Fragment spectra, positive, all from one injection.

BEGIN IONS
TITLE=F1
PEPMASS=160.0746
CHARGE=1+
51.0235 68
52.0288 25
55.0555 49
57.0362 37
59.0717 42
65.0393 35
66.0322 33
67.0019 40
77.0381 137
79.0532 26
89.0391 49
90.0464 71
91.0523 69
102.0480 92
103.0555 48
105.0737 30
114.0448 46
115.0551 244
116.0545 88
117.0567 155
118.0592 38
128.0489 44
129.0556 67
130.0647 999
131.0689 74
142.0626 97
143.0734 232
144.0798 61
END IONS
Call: Tentatively quinolin-4-ylmethanol, OCc1ccnc2ccccc12 (C10H9NO, [M+H]+). RT 22 s.
Peak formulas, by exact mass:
130.0647: C9H8N+ (CH2O lost)
128.0489: C9H6N+ (CH4O lost)
115.0551: C9H7+ (CH3NO lost)
103.0555: C8H7+ (C2H3NO lost)
91.0523: C7H7+ (C3H3NO lost)
89.0391: C7H5+ (C3H5NO lost)
77.0381: C6H5+ (C4H5NO lost)
55.0555: C4H7+ (C6H3NO lost)
51.0235: C4H3+ (C6H7NO lost)
Structure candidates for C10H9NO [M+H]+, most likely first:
quinolin-4-ylmethanol, OCc1ccnc2ccccc12: 0.68
not listed: 0.32

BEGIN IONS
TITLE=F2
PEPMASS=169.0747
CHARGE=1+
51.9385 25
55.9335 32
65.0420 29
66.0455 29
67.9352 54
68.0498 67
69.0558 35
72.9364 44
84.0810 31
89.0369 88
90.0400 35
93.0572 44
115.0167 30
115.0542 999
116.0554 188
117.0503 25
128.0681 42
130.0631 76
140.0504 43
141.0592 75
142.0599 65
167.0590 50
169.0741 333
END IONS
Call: Tentatively Norharman, c1ccc2c(c1)[nH]c1cnccc12 (C11H8N2, [M+H]+). RT 75 s.
Peak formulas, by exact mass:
169.0741: C11H9N2+ (precursor)
140.0504: C10H6N+ (CH3N lost)
130.0631: C9H8N+ (C2HN lost)
115.0542: C9H7+ (C2H2N2 lost)
89.0369: C7H5+ (C4H4N2 lost)
Structure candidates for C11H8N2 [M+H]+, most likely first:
Norharman, c1ccc2c(c1)[nH]c1cnccc12: 0.56
5-Carboline, c1ccc2c(c1)[nH]c1ccncc12: 0.05
not listed: 0.39

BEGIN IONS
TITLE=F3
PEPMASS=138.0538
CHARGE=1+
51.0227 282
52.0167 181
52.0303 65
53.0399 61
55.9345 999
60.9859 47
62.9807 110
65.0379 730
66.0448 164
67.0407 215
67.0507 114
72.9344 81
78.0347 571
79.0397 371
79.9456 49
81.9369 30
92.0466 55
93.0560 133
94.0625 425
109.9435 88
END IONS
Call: The ion is C7H8NO2+. Likely class: Pyridines and derivatives. A better scan would help confirm this. RT 125 s.
Peak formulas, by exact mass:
78.0347: C5H4N+ (C2H4O2 lost)
65.0379: C5H5+ (C2H3NO2 lost)
53.0399: C4H5+ (C3H3NO2 lost)
52.0167: C3H2N+ (C4H6O2 lost)
51.0227: C4H3+ (C3H5NO2 lost)

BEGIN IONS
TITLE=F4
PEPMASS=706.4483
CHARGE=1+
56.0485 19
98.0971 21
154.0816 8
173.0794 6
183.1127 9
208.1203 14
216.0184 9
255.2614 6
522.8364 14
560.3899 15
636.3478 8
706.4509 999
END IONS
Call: [M+H]+ of C39H63NO10; a weak lead is beta-Chaconine, CC1CCC2C(C)C3C(CC4C5CC=C6CC(OC7OC(CO)C(O)C(O)C7OC7OC(C)C(O)C(O)C7O)CCC6(C)C5CCC43C)N2C1 or something close to it. RT 135 s.
Peak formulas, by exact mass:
706.4509: C39H64NO10+ (precursor)
560.3899: C33H54NO6+ (C6H10O4 lost)
173.0794: C8H13O4+
98.0971: C6H12N+
56.0485: C3H6N+

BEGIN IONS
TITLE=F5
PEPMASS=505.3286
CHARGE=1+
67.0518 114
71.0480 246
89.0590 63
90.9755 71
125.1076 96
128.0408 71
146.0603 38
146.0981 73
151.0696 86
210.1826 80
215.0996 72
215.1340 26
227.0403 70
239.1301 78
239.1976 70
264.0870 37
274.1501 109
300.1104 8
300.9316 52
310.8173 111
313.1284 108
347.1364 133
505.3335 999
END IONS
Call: By mass alone: 125.1076 C7H13N2+, 89.0590 C4H9O2+. Commonly read as 89.0590 (polyethylene glycol unit), though other structures fit. RT 168 s.

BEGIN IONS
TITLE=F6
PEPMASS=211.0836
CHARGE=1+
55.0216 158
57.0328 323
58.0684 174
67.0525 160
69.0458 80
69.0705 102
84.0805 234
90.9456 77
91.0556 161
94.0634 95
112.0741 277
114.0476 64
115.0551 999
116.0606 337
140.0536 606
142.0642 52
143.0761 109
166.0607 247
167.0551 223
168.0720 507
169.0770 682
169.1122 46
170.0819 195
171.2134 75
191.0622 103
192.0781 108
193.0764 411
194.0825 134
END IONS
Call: By mass alone: 84.0805 C5H10N+, 69.0705 C5H9+, 69.0458 C3H5N2+, 57.0328 C3H5O+. Commonly read as 84.0805 (lysine or pipecolate immonium), though other structures fit. RT 172 s.

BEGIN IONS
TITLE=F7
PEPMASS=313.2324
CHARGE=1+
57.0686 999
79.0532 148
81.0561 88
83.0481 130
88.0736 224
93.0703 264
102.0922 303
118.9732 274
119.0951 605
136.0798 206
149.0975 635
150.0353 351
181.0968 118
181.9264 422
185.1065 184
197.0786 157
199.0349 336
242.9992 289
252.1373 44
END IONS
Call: By mass alone: 93.0703 C7H9+, 88.0736 C4H10NO+, 57.0686 C4H9+. RT 217 s.

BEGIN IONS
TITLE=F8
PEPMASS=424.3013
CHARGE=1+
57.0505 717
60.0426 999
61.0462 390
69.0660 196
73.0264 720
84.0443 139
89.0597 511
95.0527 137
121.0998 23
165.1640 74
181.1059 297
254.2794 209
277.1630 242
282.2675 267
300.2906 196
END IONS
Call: By mass alone: 165.1640 C12H21+, 89.0597 C4H9O2+, 73.0264 C3H5O2+, 60.0426 C2H6NO+. Commonly read as 89.0597 (polyethylene glycol unit), though other structures fit. RT 238 s.

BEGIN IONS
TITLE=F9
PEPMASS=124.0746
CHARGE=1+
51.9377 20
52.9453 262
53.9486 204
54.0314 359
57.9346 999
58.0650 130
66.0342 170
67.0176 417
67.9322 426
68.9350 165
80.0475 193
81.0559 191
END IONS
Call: Best ion formula, uncertain: C7H10NO+. Some main peaks are unassigned, so the spectrum may be mixed. RT 253 s.

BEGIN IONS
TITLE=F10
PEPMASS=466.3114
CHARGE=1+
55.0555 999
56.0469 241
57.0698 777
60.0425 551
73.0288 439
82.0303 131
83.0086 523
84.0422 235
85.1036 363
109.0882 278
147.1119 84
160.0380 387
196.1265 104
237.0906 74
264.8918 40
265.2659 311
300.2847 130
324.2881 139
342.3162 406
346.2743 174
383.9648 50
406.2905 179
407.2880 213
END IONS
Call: Mass differences fit C2H4O2 to 406.2905. By mass alone: 82.0303 C4H4NO+, 73.0288 C3H5O2+, 60.0425 C2H6NO+, 57.0698 C4H9+, 55.0555 C4H7+. RT 257 s.

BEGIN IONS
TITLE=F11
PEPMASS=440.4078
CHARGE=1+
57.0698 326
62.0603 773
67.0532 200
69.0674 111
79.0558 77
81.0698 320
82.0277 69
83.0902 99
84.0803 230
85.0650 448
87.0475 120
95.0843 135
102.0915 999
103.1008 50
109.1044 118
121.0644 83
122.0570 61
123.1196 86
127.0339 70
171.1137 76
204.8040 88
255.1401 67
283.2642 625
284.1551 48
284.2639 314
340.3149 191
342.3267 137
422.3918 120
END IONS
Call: Likely formula C27H53NO3 ([M+H]+, ion C27H54NO3+). RT 260 s.
Peak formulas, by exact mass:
283.2642: C18H35O2+ (C9H19NO lost)
121.0644: C8H9O+
102.0915: C5H12NO+
95.0843: C7H11+
85.0650: C5H9O+
84.0803: C5H10N+
82.0277: C4H4NO+
81.0698: C6H9+
79.0558: C6H7+
67.0532: C5H7+
62.0603: C2H8NO+
57.0698: C4H9+

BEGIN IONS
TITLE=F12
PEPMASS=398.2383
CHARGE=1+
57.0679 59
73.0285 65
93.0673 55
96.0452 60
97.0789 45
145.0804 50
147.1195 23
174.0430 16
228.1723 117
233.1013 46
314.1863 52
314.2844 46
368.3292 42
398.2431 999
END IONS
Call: By mass alone: 73.0285 C3H5O2+, 57.0679 C4H9+. RT 283 s.

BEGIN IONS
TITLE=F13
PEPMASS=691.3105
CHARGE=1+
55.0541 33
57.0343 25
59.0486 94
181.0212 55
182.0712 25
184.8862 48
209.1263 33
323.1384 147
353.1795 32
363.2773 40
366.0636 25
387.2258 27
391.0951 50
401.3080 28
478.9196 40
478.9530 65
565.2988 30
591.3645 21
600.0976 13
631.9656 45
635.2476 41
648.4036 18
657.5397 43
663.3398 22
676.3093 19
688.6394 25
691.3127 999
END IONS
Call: Mass differences fit C4H8 to 635.2476. By mass alone: 59.0486 C3H7O+, 57.0343 C3H5O+, 55.0541 C4H7+. RT 286 s.

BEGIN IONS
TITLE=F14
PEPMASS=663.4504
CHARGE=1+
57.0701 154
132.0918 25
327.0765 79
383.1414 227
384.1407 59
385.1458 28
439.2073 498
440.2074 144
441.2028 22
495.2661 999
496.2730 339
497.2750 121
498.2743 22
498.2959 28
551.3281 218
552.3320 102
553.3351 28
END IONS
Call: [M+H]+ of C42H63O4P, probably Tris(2,4-di-tert-butylphenyl)phosphate, CC(C)(C)c1ccc(OP(=O)(Oc2ccc(C(C)(C)C)cc2C(C)(C)C)Oc2ccc(C(C)(C)C)cc2C(C)(C)C)c(C(C)(C)C)c1. Likely class: Organic phosphoric acids and derivatives. RT 349 s.
Peak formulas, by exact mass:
551.3281: C34H48O4P+ (C8H16 lost)
495.2661: C30H40O4P+ (C12H24 lost)
383.1414: C22H24O4P+
57.0701: C4H9+ (*C(C)(C)C)
Structure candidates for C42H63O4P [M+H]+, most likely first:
Tris(2,4-di-tert-butylphenyl)phosphate, CC(C)(C)c1ccc(OP(=O)(Oc2ccc(C(C)(C)C)cc2C(C)(C)C)Oc2ccc(C(C)(C)C)cc2C(C)(C)C)c(C(C)(C)C)c1: 0.82
not listed: 0.18

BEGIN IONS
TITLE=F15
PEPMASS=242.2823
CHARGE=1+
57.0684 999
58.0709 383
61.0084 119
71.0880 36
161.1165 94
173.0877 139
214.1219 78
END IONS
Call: The ion is C16H36N+. Likely class: Organonitrogen compounds. A better scan would help confirm this. RT 391 s.
Peak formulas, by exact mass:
57.0684: C4H9+ (C12H27N lost)

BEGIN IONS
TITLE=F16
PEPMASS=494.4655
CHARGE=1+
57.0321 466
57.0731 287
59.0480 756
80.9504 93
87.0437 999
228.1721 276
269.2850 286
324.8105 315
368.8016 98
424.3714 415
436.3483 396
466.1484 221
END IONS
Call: By mass alone: 87.0437 C4H7O2+, 59.0480 C3H7O+, 57.0321 C3H5O+. RT 409 s.

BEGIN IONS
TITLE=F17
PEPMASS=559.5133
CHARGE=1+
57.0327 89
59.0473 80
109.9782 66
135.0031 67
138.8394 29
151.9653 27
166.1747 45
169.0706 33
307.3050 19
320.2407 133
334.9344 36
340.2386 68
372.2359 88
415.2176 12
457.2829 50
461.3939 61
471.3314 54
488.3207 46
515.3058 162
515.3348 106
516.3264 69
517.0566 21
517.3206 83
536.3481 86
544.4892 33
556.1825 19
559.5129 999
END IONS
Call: By mass alone: 59.0473 C3H7O+, 57.0327 C3H5O+. RT 422 s.

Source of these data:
Organisms in the study include: Scopulariopsis sp, Beauveria sp.
Acquired on: 6545 Quadrupole Time-of-Flight
Preparation in this study: Fungal cultures on agar, extracted with ethyl acetate, analysed by LC-MS/MS on a 6545 Q-TOF (positive mode) for GNPS networking.
Extract: ethyl acetate
Material: fungal culture extract
Strain: CMB-F328
Title: FISH LIBRARY Lipodepsipeptides
